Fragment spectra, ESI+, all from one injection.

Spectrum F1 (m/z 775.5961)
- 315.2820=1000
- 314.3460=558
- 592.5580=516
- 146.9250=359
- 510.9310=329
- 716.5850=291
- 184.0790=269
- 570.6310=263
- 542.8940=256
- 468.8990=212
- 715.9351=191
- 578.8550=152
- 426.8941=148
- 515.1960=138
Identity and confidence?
Best ion formula, uncertain: C42H84N2O8P+. Much of the strong signal is not assigned to this ion. RT = 47.7 min

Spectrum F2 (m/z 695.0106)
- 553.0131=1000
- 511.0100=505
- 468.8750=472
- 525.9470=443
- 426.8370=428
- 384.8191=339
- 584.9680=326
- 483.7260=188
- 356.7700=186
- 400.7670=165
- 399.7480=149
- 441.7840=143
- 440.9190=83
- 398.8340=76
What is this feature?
Reads as inorganic or metal-containing ion. RT = 47.7 min

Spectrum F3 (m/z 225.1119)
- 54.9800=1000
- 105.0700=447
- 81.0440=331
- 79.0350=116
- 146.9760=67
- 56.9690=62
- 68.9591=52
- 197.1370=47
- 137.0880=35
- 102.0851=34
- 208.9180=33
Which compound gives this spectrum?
Ion formula C12H17O4+; adduct and structure open. This scan alone may not settle the call. RT = 47.7 min

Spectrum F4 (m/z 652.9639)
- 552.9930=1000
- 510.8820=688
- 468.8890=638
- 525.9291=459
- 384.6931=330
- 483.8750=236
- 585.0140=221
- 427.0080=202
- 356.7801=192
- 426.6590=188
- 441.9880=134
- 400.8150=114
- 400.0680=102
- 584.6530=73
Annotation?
Reads as inorganic or metal-containing ion. RT = 47.7 min

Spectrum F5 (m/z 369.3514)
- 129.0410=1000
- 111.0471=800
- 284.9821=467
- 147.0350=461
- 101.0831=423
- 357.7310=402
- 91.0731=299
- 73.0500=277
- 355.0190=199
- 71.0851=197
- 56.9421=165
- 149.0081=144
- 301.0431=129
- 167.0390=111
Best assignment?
Best ion formula, uncertain: C27H45+. Possibly formed in the source. Much of the strong signal is not assigned to this ion. RT = 47.7 min

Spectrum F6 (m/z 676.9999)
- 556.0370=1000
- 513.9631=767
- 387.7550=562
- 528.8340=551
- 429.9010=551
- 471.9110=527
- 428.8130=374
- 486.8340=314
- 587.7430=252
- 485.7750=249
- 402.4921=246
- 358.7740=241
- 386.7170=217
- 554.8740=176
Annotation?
Reads as inorganic or metal-containing ion. RT = 47.7 min

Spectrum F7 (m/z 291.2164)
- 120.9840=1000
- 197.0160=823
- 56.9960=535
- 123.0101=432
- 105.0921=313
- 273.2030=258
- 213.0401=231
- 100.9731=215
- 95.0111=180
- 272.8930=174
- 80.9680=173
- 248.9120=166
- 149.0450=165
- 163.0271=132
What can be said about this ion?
Not annotated. RT = 47.7 min

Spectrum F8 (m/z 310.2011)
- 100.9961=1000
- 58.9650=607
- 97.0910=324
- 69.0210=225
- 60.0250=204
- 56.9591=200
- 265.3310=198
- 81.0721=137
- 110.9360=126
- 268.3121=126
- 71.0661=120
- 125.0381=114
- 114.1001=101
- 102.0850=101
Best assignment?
Best ion formula, uncertain: C17H28NO4+. Much of the strong signal is not assigned to this ion. RT = 47.7 min

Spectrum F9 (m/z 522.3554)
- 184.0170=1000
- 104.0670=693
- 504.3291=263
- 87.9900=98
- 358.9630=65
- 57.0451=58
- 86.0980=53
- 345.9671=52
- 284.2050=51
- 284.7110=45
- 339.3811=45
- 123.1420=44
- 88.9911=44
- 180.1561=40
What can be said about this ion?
Ion formula C26H53NO7P+; adduct and structure open. This scan alone may not settle the call. RT = 47.7 min

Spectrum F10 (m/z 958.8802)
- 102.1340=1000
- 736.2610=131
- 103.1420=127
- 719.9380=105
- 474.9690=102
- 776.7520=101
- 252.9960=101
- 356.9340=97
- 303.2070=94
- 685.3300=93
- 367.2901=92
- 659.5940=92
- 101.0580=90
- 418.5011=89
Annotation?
Best ion formula, uncertain: C61H116NO6+. Much of the strong signal is not assigned to this ion. RT = 47.7 min

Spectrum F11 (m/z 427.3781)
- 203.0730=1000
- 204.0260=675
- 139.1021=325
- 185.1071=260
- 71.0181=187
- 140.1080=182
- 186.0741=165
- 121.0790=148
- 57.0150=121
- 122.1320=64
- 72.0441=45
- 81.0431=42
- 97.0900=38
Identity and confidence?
Ion formula C26H51O4+; adduct and structure open. This scan alone may not settle the call. Much of the strong signal is not assigned to this ion. RT = 47.7 min

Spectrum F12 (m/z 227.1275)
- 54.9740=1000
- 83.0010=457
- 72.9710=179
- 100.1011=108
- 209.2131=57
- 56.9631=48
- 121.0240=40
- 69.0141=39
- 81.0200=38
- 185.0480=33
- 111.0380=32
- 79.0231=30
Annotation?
Ion formula C12H19O4+; adduct and structure open. This scan alone may not settle the call. Much of the strong signal is not assigned to this ion. RT = 47.7 min

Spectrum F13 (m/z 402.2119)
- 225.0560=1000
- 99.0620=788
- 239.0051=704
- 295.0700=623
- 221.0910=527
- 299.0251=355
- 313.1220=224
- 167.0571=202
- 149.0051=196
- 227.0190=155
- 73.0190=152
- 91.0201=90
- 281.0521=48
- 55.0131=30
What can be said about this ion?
Reads as siloxane background ion. This scan alone may not settle the call. RT = 47.7 min

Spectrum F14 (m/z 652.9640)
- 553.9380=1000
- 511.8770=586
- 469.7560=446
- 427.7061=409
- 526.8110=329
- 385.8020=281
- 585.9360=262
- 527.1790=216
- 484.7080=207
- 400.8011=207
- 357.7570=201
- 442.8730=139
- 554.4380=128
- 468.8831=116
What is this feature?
Reads as inorganic or metal-containing ion. RT = 47.7 min

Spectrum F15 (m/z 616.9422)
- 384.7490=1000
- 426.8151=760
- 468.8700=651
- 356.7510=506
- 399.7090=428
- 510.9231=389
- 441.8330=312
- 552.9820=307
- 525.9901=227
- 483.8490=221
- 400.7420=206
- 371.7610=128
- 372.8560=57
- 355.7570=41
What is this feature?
Reads as inorganic or metal-containing ion. RT = 47.7 min

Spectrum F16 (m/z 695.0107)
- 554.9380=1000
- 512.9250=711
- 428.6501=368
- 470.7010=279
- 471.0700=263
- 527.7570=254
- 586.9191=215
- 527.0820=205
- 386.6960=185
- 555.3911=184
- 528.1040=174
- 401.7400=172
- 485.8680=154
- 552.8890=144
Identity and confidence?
Reads as inorganic or metal-containing ion. RT = 47.7 min

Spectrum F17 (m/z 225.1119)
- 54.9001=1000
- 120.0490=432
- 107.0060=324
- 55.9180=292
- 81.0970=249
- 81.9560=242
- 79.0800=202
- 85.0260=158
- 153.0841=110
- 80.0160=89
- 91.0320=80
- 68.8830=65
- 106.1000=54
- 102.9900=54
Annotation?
Ion formula C12H17O4+; adduct and structure open. This scan alone may not settle the call. Much of the strong signal is not assigned to this ion. RT = 47.7 min

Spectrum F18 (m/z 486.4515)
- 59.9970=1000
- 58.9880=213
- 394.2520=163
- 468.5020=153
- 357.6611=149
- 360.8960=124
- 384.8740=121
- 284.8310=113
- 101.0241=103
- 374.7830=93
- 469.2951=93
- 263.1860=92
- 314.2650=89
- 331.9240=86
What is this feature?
Best ion formula, uncertain: C29H60NO4+. Much of the strong signal is not assigned to this ion. RT = 47.7 min

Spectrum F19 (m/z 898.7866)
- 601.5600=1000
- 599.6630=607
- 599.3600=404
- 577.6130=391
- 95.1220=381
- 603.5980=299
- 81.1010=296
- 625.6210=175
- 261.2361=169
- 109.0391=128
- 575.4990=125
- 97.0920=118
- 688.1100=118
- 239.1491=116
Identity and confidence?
Best ion formula, uncertain: C57H104NO6+. RT = 47.8 min

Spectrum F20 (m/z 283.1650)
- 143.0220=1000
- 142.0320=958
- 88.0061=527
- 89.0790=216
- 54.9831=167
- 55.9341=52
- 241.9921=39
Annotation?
Best ion formula, uncertain: C14H23N2O4+. This scan alone may not settle the call. RT = 47.8 min

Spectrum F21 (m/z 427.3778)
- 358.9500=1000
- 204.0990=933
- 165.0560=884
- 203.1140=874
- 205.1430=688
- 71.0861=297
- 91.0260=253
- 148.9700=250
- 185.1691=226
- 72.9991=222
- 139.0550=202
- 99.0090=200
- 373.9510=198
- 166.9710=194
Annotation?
Ion formula C26H51O4+; adduct and structure open. This scan alone may not settle the call. Much of the strong signal is not assigned to this ion. RT = 47.8 min

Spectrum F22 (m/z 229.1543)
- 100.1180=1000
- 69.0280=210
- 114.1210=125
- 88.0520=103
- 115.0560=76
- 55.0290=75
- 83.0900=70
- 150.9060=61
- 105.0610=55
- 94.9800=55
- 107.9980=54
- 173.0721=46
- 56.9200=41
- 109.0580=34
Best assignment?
Best ion formula, uncertain: C11H21N2O3+. This scan alone may not settle the call. Much of the strong signal is not assigned to this ion. RT = 47.8 min

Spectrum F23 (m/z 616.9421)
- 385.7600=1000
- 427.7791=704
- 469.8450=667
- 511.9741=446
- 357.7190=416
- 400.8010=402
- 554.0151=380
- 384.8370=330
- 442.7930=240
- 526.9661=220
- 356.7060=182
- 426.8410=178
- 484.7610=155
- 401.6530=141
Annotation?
Reads as inorganic or metal-containing ion. RT = 47.8 min

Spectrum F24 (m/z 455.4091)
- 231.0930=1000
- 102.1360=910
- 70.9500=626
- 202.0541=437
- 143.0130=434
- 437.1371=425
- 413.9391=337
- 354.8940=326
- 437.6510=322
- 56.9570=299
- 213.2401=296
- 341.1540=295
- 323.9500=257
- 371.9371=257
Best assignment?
Best ion formula, uncertain: C28H55O4+. Another ion of the same compound would help confirm this. Much of the strong signal is not assigned to this ion. RT = 47.8 min

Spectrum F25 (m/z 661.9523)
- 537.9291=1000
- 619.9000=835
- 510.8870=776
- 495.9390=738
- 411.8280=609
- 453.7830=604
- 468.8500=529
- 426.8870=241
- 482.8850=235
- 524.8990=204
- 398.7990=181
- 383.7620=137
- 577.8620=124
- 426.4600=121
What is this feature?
Reads as inorganic or metal-containing ion. RT = 47.8 min

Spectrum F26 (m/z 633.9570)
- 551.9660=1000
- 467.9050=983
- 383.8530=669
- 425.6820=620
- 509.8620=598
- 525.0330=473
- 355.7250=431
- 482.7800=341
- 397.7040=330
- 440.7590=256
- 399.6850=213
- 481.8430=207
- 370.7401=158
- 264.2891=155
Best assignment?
Reads as inorganic or metal-containing ion. RT = 47.8 min

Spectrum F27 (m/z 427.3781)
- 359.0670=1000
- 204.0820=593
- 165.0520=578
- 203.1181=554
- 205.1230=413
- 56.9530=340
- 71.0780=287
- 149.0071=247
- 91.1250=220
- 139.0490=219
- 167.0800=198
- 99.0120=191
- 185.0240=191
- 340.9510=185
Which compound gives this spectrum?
Ion formula C26H51O4+; adduct and structure open. This scan alone may not settle the call. Much of the strong signal is not assigned to this ion. RT = 47.8 min

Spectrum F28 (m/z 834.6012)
- 184.0161=1000 (C7H7NO3P+)
- 651.5950=106
- 86.0951=47
- 357.0280=37
- 775.6680=37
Which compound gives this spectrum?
Likely formula C48H84NO8P ([M+H]+, ion C48H85NO8P+). Class: Glycerophospholipids. This scan alone may not settle the call. RT = 47.8 min

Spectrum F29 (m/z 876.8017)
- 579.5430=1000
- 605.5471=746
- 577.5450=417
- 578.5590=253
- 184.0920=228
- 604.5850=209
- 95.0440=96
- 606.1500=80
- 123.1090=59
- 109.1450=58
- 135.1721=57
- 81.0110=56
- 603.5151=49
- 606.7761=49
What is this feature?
Best ion formula, uncertain: C55H106NO6+. RT = 47.8 min

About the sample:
Sample origin: Homo sapiens
MS platform: Orbitrap Eclipse
Material: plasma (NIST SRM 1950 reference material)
Method: MS/MS in quadrupole linear ion trap
Data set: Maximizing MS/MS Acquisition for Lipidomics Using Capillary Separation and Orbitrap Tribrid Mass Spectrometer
Keywords: lipidomics, nanoLC, tribrid instrument
